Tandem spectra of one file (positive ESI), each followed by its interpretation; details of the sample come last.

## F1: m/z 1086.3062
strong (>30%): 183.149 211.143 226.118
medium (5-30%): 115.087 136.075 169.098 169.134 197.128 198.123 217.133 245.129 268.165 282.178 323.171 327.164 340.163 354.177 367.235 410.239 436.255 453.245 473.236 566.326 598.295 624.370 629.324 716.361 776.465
Low-mass fragments fit 115.087 C5H11N2O+. Formula: undetermined. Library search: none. RT 4.9 min.

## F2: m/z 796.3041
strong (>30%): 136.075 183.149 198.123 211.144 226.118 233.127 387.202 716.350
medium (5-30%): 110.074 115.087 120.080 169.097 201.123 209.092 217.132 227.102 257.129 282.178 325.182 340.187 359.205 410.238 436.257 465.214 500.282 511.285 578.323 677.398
Mass differences fit SO3 to 716.350. Low-mass fragments fit 120.080 C8H10N+, 115.087 C5H11N2O+. Often a marker: 120.080 (phenylalanine immonium); isomers are possible. Formula: undetermined. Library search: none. RT 5.0 min.

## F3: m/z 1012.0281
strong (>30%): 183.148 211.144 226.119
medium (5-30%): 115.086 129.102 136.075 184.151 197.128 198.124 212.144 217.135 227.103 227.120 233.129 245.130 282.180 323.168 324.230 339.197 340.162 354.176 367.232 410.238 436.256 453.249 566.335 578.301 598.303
Low-mass fragments fit 115.086 C5H11N2O+. Formula: undetermined. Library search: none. RT 5.0 min.

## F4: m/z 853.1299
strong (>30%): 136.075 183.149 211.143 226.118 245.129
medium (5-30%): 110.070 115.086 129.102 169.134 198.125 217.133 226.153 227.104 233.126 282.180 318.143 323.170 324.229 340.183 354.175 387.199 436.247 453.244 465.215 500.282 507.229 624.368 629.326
Low-mass fragments fit 169.134 C9H17N2O+. Formula: undetermined. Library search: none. RT 5.0 min.

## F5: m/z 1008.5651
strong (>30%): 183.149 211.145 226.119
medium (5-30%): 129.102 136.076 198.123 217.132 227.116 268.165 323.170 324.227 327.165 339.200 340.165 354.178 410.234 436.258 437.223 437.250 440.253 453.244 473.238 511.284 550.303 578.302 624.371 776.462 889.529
Low-mass fragments fit 136.076 C8H10NO+. Often a marker: 136.076 (tyrosine immonium); isomers are possible. Formula: undetermined. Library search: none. RT 5.0 min.

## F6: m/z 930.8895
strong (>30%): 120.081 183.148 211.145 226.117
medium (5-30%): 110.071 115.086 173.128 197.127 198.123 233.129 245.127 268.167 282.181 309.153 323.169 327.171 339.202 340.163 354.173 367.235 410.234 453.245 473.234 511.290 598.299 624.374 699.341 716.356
Low-mass fragments fit 120.081 C8H10N+, 115.086 C5H11N2O+, 110.071 C5H8N3+. Often a marker: 120.081 (phenylalanine immonium), 110.071 (histidine immonium); isomers are possible. Formula: undetermined. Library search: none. RT 5.0 min.

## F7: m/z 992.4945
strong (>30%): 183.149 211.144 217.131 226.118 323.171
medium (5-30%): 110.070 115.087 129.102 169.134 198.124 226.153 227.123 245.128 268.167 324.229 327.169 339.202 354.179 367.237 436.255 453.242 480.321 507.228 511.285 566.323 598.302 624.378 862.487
Low-mass fragments fit 169.134 C9H17N2O+, 115.087 C5H11N2O+. Formula: undetermined. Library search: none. RT 5.0 min.

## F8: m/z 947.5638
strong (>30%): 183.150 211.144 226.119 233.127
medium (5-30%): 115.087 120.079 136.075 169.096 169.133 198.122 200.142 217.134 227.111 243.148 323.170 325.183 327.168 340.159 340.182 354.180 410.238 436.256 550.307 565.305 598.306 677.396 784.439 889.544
Low-mass fragments fit 115.087 C5H11N2O+. Formula: undetermined. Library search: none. RT 5.0 min.

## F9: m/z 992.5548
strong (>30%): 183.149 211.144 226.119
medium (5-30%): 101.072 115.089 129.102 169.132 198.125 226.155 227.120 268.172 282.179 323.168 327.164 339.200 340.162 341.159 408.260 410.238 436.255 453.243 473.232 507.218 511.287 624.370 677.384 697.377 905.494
Low-mass fragments fit 101.072 C4H9N2O+. Formula: undetermined. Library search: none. RT 5.1 min.

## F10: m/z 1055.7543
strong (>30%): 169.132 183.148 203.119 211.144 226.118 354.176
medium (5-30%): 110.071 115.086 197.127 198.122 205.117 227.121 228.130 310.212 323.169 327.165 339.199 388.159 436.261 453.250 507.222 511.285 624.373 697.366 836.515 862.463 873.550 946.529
Low-mass fragments fit 115.086 C5H11N2O+, 110.071 C5H8N3+. Often a marker: 110.071 (histidine immonium); isomers are possible. Formula: undetermined. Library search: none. RT 5.2 min.

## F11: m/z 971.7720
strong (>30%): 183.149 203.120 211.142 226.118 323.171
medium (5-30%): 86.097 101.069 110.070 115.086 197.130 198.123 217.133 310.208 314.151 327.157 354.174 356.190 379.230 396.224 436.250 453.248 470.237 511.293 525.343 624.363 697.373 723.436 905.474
Low-mass fragments fit 115.086 C5H11N2O+, 86.097 C5H12N+. Often a marker: 86.097 (leucine or isoleucine immonium); isomers are possible. Formula: undetermined. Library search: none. RT 5.2 min.

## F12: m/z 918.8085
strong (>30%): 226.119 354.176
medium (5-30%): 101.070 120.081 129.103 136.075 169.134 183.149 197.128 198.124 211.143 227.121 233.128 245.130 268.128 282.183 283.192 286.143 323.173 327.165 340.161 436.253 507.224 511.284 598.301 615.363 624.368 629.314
Low-mass fragments fit 129.103 C6H13N2O+, 120.081 C8H10N+, 101.070 C4H9N2O+. Often a marker: 120.081 (phenylalanine immonium); isomers are possible. Formula: undetermined. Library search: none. RT 5.2 min.

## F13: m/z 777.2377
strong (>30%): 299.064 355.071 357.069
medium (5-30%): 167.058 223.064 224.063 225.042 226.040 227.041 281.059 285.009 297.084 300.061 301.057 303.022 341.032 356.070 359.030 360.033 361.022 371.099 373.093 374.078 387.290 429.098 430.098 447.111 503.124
Reads as siloxane background ion. Confidence 0.95. RT 10.0 min.

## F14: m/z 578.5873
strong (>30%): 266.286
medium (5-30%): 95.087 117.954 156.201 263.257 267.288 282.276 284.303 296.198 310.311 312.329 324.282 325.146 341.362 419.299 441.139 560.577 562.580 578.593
C38H76NO2+; most likely C38H77NO3 as [M+H-H2O]+. No structure assigned. Confidence 0.74. RT 10.3 min.
Peaks:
266.286 C18H36N+
310.311 C20H40NO+
560.577 C38H74NO+ (H2O lost)
578.593 C38H76NO2+ (precursor)

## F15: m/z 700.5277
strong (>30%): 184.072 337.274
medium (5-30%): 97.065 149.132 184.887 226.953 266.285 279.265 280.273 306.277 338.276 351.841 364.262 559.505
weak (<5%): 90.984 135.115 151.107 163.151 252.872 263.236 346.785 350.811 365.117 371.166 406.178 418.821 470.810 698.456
The ion is C39H75NO7P+. Class: Glycerophospholipids. This scan alone may not settle the call. Confidence 0.95. RT 12.1 min.
Peaks:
97.065 C6H9O+
149.132 C11H17+
266.285 C18H36N+
337.274 C21H37O3+
364.262 C18H39NO4P+

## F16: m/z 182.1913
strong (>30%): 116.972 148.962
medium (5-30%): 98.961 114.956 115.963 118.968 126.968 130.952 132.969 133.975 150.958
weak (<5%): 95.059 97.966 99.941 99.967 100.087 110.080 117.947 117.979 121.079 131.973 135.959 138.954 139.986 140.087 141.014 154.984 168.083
Reads as inorganic or metal-containing ion. Confidence 0.80. RT 12.2 min.

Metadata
Organism: Homo sapiens
Instrument: maXis
Extract: methanol-water (4:1)
Material: breast milk
Clinical group: healthy
Method: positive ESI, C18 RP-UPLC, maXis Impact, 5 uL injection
Tags: breast milk, GNPS, SEED CMI
